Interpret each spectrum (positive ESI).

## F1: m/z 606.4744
Major (> 25 %):
291.195 [C18H27O3+]
Minor (≤ 25 %):
81.070 [C6H9+] 95.086 [C7H11+] 107.086 [C8H11+] 109.101 [C8H13+] 125.096 [C8H13O+] 133.101 [C10H13+] 149.097 [C10H13O+] 155.107 [C9H15O2+] 165.091 [C10H13O2+] 173.118 [C9H17O3+] 193.123 [C12H17O2+] 263.200 [C17H27O2+] 263.236 [C18H31O+] 293.211 [C18H29O3+] 294.049 309.206 [C18H29O4+] 344.157 396.815 456.034 492.530 501.117
Annotation: Likely formula C36H60O6 ([M+NH4]+, ion C36H64NO6+). Confidence 0.90. Retention 20.2 min.

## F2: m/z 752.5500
Major (> 25 %):
184.073 [C5H15NO4P+] 563.504 [C36H67O4+]
Minor (≤ 25 %):
79.055 81.070 [C6H9+] 83.086 [C6H11+] 95.086 [C7H11+] 97.101 [C7H13+] 107.086 109.101 [C8H13+] 121.101 123.117 [C9H15+] 135.117 [C10H15+] 257.226 313.274 325.274
Annotation: Best ion formula, uncertain: C39H79NO10P+. Confidence 0.58. Retention 20.3 min.

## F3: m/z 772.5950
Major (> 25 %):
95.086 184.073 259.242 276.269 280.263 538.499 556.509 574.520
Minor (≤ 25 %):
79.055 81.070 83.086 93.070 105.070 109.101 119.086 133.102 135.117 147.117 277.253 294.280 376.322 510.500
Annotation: Small ions: 147.117 C11H15+, 135.117 C10H15+, 133.102 C10H13+, 119.086 C9H11+, 109.101 C8H13+, 105.070 C8H9+, 95.086 C7H11+, 93.070 C7H9+, 83.086 C6H11+, 81.070 C6H9+, 79.055 C6H7+. Retention 19.8 min.

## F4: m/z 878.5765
Major (> 25 %):
575.504 [C37H67O4+]
Minor (≤ 25 %):
79.054 81.070 [C6H9+] 83.086 [C6H11+] 85.101 [C6H13+] 93.070 [C7H9+] 95.086 [C7H11+] 97.101 [C7H13+] 107.086 109.101 [C8H13+] 121.101 122.060 123.117 [C9H15+] 133.101 152.071 188.092 [C8H14NO4+] 220.037 [C7H11NO5P+] 239.237 263.237 268.057 286.068 313.274
Annotation: Tentatively CCCCCC=CCC=CCCCCCCCC(=O)OC(COC(=O)CCCCCCCCCCCCCCC)COP(=O)(O)OCCNCC1(O)OCC(O)C(O)C1O or a related isomer (C45H84NO13P, [M+H]+). Class: Glycerophospholipids. This scan alone may not settle the call. Confidence 0.58. Retention 19.8 min.
Candidates for C45H84NO13P [M+H]+, with the chance of each: CCCCCC=CCC=CCCCCCCCC(=O)OC(COC(=O)CCCCCCCCCCCCCCC)COP(=O)(O)OCCNCC1(O)OCC(O)C(O)C1O: 0.58 | not listed: 0.42

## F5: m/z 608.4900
Major (> 25 %):
277.216 [C18H29O2+] 295.227 [C18H31O3+]
Minor (≤ 25 %):
79.054 [C6H7+] 81.070 [C6H9+] 93.070 [C7H9+] 95.086 [C7H11+] 97.065 105.070 [C8H9+] 107.086 [C8H11+] 109.101 [C8H13+] 121.101 [C9H13+] 131.085 [C10H11+] 135.117 [C10H15+] 137.096 [C9H13O+] 139.112 [C9H15O+] 149.133 [C11H17+] 151.112 [C10H15O+] 161.132 [C12H17+] 221.153 [C14H21O2+] 279.231 [C18H31O2+] 568.864 601.937
Annotation: Best ion formula, uncertain: C36H66NO6+. Retention 19.9 min.

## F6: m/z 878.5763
Major (> 25 %):
575.504 [C37H67O4+]
Minor (≤ 25 %):
79.054 [C6H7+] 81.070 [C6H9+] 83.086 [C6H11+] 85.101 [C6H13+] 91.054 93.070 [C7H9+] 95.086 [C7H11+] 97.101 [C7H13+] 107.085 109.101 [C8H13+] 121.101 122.060 123.117 [C9H15+] 133.101 137.133 188.092 [C8H14NO4+] 220.037 [C7H11NO5P+] 263.237 268.058 286.069 [C8H17NO8P+] 304.079
Annotation: Tentatively CCCCCC=CCC=CCCCCCCCC(=O)OC(COC(=O)CCCCCCCCCCCCCCC)COP(=O)(O)OCCNCC1(O)OCC(O)C(O)C1O or a related isomer (C45H84NO13P, [M+H]+). Class: Glycerophospholipids. This scan alone may not settle the call. Confidence 0.59. Retention 20.1 min.
Candidates for C45H84NO13P [M+H]+, with the chance of each: CCCCCC=CCC=CCCCCCCCC(=O)OC(COC(=O)CCCCCCCCCCCCCCC)COP(=O)(O)OCCNCC1(O)OCC(O)C(O)C1O: 0.59 | not listed: 0.41

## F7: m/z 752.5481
Major (> 25 %):
81.070 [C6H9+] 184.074 [C5H15NO4P+] 563.504 [C36H67O4+]
Minor (≤ 25 %):
79.055 83.086 [C6H11+] 85.101 [C6H13+] 93.070 95.086 [C7H11+] 97.101 [C7H13+] 109.101 [C8H13+] 115.075 121.101 123.117 [C9H15+] 135.117 [C10H15+] 137.133 173.132 257.224 274.252 [C19H32N+] 275.237 313.274 325.272 [C20H37O3+] 479.373
Annotation: Best ion formula, uncertain: C39H79NO10P+. Confidence 0.58. Retention 20.2 min.

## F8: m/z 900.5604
Major (> 25 %):
81.070 [C6H9+] 290.039 [C8H14NNaO7P+] 326.061 597.489
Minor (≤ 25 %):
79.054 [C6H7+] 91.049 91.054 [C7H7+] 93.070 [C7H9+] 95.086 [C7H11+] 105.070 107.086 [C8H11+] 109.101 [C8H13+] 115.916 120.967 121.101 [C9H13+] 123.117 [C9H15+] 133.101 164.009 [C2H8NNaO4P+] 192.063 206.019 [C4H10NNaO5P+] 228.085 [C8H15NNaO5+] 308.049
Annotation: Tentatively CCCCCC=CCC=CCCCCCCCC(=O)OC(COC(=O)CCCCCCCCCCCCCCC)COP(=O)(O)OCCNCC1(O)OCC(O)C(O)C1O or a related isomer (C45H84NO13P, [M+Na]+). Class: Glycerophospholipids. This ion alone may not settle the call. Confidence 0.56. Retention 20.1 min.

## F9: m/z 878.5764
Major (> 25 %):
575.504 [C37H67O4+]
Minor (≤ 25 %):
79.055 81.070 [C6H9+] 83.086 [C6H11+] 85.101 [C6H13+] 93.070 [C7H9+] 95.086 [C7H11+] 97.101 107.086 109.101 [C8H13+] 121.101 122.060 123.117 [C9H15+] 137.132 152.071 188.092 [C8H14NO4+] 220.037 [C7H11NO5P+] 239.237 263.237 268.058 286.069 304.080
Annotation: Tentatively CCCCCC=CCC=CCCCCCCCC(=O)OC(COC(=O)CCCCCCCCCCCCCCC)COP(=O)(O)OCCNCC1(O)OCC(O)C(O)C1O or a related isomer (C45H84NO13P, [M+H]+). Class: Glycerophospholipids. This scan alone may not settle the call. Confidence 0.59. Retention 20.0 min.
Candidates for C45H84NO13P [M+H]+, with the chance of each: CCCCCC=CCC=CCCCCCCCC(=O)OC(COC(=O)CCCCCCCCCCCCCCC)COP(=O)(O)OCCNCC1(O)OCC(O)C(O)C1O: 0.59 | not listed: 0.41

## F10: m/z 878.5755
Major (> 25 %):
95.086 [C7H11+] 575.504 [C37H67O4+]
Minor (≤ 25 %):
79.055 81.070 [C6H9+] 83.086 [C6H11+] 85.101 93.070 [C7H9+] 109.101 [C8H13+] 121.101 147.117 188.091 [C8H14NO4+] 220.038 [C7H11NO5P+] 263.236 268.057 286.068 [C8H17NO8P+] 304.079
Annotation: Tentatively CCCCCC=CCC=CCCCCCCCC(=O)OC(COC(=O)CCCCCCCCCCCCCCC)COP(=O)(O)OCCNCC1(O)OCC(O)C(O)C1O or a related isomer (C45H84NO13P, [M+H]+). Class: Glycerophospholipids. This scan alone may not settle the call. Confidence 0.58. Retention 20.2 min.
Candidates for C45H84NO13P [M+H]+, with the chance of each: CCCCCC=CCC=CCCCCCCCC(=O)OC(COC(=O)CCCCCCCCCCCCCCC)COP(=O)(O)OCCNCC1(O)OCC(O)C(O)C1O: 0.58 | not listed: 0.42

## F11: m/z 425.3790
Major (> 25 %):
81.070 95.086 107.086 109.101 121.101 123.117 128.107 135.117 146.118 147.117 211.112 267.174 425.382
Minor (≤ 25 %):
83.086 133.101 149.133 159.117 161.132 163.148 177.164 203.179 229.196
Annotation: Small ions: 163.148 C12H19+, 161.132 C12H17+, 159.117 C12H15+, 149.133 C11H17+, 147.117 C11H15+, 135.117 C10H15+, 133.101 C10H13+, 128.107 C7H14NO+, 123.117 C9H15+, 121.101 C9H13+, 109.101 C8H13+, 107.086 C8H11+, 95.086 C7H11+, 83.086 C6H11+, 81.070 C6H9+. Retention 19.8 min.

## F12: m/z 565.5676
Major (> 25 %):
281.295 [C18H37N2+] 282.279 [C18H36NO+] 309.327 [C20H41N2+] 310.310 [C20H40NO+]
Minor (≤ 25 %):
299.305 [C18H39N2O+] 327.338 [C20H43N2O+] 565.568 [C36H73N2O2+ (precursor)]
Annotation: Tentatively N-[2-(hexadecanoylamino)ethyl]octadecanamide, CCCCCCCCCCCCCCCCCC(=O)NCCNC(=O)CCCCCCCCCCCCCCC or a related isomer (C36H72N2O2, [M+H]+). Class: Fatty Acyls. Confidence 0.51. Retention 20.3 min.
Candidates for C36H72N2O2 [M+H]+, with the chance of each: N-[2-(hexadecanoylamino)ethyl]octadecanamide, CCCCCCCCCCCCCCCCCC(=O)NCCNC(=O)CCCCCCCCCCCCCCC: 0.51 | not listed: 0.49

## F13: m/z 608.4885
Major (> 25 %):
151.112 [C10H15O+] 293.211 [C18H29O3+]
Minor (≤ 25 %):
81.070 [C6H9+] 91.054 93.070 [C7H9+] 95.086 [C7H11+] 99.043 99.080 [C6H11O+] 107.085 109.101 121.101 133.102 [C10H13+] 135.117 137.096 [C9H13O+] 149.132 [C11H17+] 155.107 [C9H15O2+] 159.117 [C12H15+] 167.143 177.127 [C12H17O+] 195.138 [C12H19O2+] 275.201 [C18H27O2+] 293.244
Annotation: Likely formula C36H62O6 ([M+NH4]+, ion C36H66NO6+). Confidence 0.78. Retention 20.1 min.

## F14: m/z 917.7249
Major (> 25 %):
917.724 [C57H98NaO7+ (precursor)]
Minor (≤ 25 %):
81.070 [C6H9+] 91.914 95.086 [C7H11+] 129.171 461.701 544.913 637.479 [C39H66NaO5+]
Annotation: Best ion formula, uncertain: C57H98NaO7+. Retention 20.3 min.

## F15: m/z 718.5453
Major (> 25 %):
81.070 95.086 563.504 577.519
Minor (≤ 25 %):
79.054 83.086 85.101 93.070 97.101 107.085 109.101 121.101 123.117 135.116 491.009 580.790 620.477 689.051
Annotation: Ranked ion formulas (unconfirmed): C39H76NO10+ 0.77. Assuming C39H76NO10+: fragment formulas: 577.519 C37H69O4+, 563.504 C36H67O4+, 135.116 C10H15+, 121.101 C9H13+, 109.101 C8H13+, 97.101 C7H13+, 95.086 C7H11+, 93.070 C7H9+, 85.101 C6H13+, 83.086 C6H11+, 81.070 C6H9+. Retention 20.2 min.

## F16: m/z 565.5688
Major (> 25 %):
281.295 [C18H37N2+] 282.279 [C18H36NO+] 309.326 [C20H41N2+] 310.310 [C20H40NO+]
Minor (≤ 25 %):
299.305 [C18H39N2O+] 327.337 [C20H43N2O+] 565.571 [C36H73N2O2+ (precursor)]
Annotation: Tentatively N-[2-(hexadecanoylamino)ethyl]octadecanamide, CCCCCCCCCCCCCCCCCC(=O)NCCNC(=O)CCCCCCCCCCCCCCC or a related isomer (C36H72N2O2, [M+H]+). Class: Fatty Acyls. Confidence 0.51. Retention 20.1 min.
Candidates for C36H72N2O2 [M+H]+, with the chance of each: N-[2-(hexadecanoylamino)ethyl]octadecanamide, CCCCCCCCCCCCCCCCCC(=O)NCCNC(=O)CCCCCCCCCCCCCCC: 0.51 | not listed: 0.49

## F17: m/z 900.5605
Major (> 25 %):
81.070 [C6H9+] 95.085 [C7H11+] 597.488
Minor (≤ 25 %):
79.055 [C6H7+] 91.055 [C7H7+] 93.070 [C7H9+] 97.101 [C7H13+] 99.989 105.070 [C8H9+] 107.086 [C8H11+] 109.101 [C8H13+] 121.101 [C9H13+] 123.116 [C9H15+] 140.111 220.037 290.040 [C8H14NNaO7P+] 326.061 386.301 405.103 700.358 758.210 835.799
Annotation: Likely formula C45H84NO13P ([M+Na]+, ion C45H84NNaO13P+). This ion alone may not settle the call. Confidence 0.72. Retention 20.3 min.

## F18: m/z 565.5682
Major (> 25 %):
281.295 [C18H37N2+] 282.279 [C18H36NO+] 309.326 [C20H41N2+] 310.310 [C20H40NO+]
Minor (≤ 25 %):
95.085 294.049 299.306 [C18H39N2O+] 327.337 [C20H43N2O+] 565.573 [C36H73N2O2+ (precursor)]
Annotation: Tentatively N-[2-(hexadecanoylamino)ethyl]octadecanamide, CCCCCCCCCCCCCCCCCC(=O)NCCNC(=O)CCCCCCCCCCCCCCC or a related isomer (C36H72N2O2, [M+H]+). Class: Fatty Acyls. Confidence 0.51. Retention 19.9 min.
Candidates for C36H72N2O2 [M+H]+, with the chance of each: N-[2-(hexadecanoylamino)ethyl]octadecanamide, CCCCCCCCCCCCCCCCCC(=O)NCCNC(=O)CCCCCCCCCCCCCCC: 0.51 | not listed: 0.49

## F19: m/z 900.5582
Major (> 25 %):
290.040 [C8H14NNaO7P+] 326.062 597.489
Minor (≤ 25 %):
79.055 [C6H7+] 81.070 [C6H9+] 93.070 [C7H9+] 95.086 [C7H11+] 105.070 [C8H9+] 107.086 [C8H11+] 109.101 [C8H13+] 119.086 120.966 121.101 [C9H13+] 133.101 164.008 [C2H8NNaO4P+] 192.064 206.019 [C4H10NNaO5P+] 308.049 575.509 793.580 828.804 869.654
Annotation: Tentatively CCCCCC=CCC=CCCCCCCCC(=O)OC(COC(=O)CCCCCCCCCCCCCCC)COP(=O)(O)OCCNCC1(O)OCC(O)C(O)C1O or a related isomer (C45H84NO13P, [M+Na]+). Class: Glycerophospholipids. This ion alone may not settle the call. Confidence 0.59. Retention 20.1 min.

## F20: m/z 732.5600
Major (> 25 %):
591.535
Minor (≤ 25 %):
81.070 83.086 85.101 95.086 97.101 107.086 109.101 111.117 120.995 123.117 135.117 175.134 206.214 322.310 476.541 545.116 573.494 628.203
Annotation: Small ions: 109.101 C8H13+, 97.101 C7H13+, 95.086 C7H11+, 83.086 C6H11+, 81.070 C6H9+. Ranked ion formulas (unconfirmed): C40H78NO10+ 0.43. Retention 20.2 min.

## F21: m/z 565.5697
Major (> 25 %):
281.295 [C18H37N2+] 282.279 [C18H36NO+] 309.326 [C20H41N2+] 310.310 [C20H40NO+]
Minor (≤ 25 %):
294.050 299.306 [C18H39N2O+] 327.338 [C20H43N2O+] 565.571 [C36H73N2O2+ (precursor)]
Annotation: Tentatively N-[2-(hexadecanoylamino)ethyl]octadecanamide, CCCCCCCCCCCCCCCCCC(=O)NCCNC(=O)CCCCCCCCCCCCCCC or a related isomer (C36H72N2O2, [M+H]+). Class: Fatty Acyls. Confidence 0.51. Retention 20.2 min.
Candidates for C36H72N2O2 [M+H]+, with the chance of each: N-[2-(hexadecanoylamino)ethyl]octadecanamide, CCCCCCCCCCCCCCCCCC(=O)NCCNC(=O)CCCCCCCCCCCCCCC: 0.51 | not listed: 0.49

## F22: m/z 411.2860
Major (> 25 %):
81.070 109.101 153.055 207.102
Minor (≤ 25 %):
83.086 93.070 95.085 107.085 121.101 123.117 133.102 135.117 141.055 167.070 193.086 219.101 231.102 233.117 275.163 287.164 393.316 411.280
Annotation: Small ions: 153.055 C8H9O3+, 135.117 C10H15+, 133.102 C10H13+, 123.117 C9H15+, 121.101 C9H13+, 109.101 C8H13+, 107.085 C8H11+, 95.085 C7H11+, 93.070 C7H9+, 83.086 C6H11+, 81.070 C6H9+. Retention 20.1 min.

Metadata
Sample origin: Fusarium culmorum
Instrument: Q-Exactive
Study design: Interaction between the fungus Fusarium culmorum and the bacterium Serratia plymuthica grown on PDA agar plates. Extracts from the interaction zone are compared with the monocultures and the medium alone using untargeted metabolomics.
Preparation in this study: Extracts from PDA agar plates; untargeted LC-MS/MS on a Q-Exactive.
This injection: treatment: monoculture; medium: PDA agar
Study: Fusarium - Serratia Interaction
Tags: Fusarium, Serratia, Microbial Interaction, Non-targted Metabolomics
Accession: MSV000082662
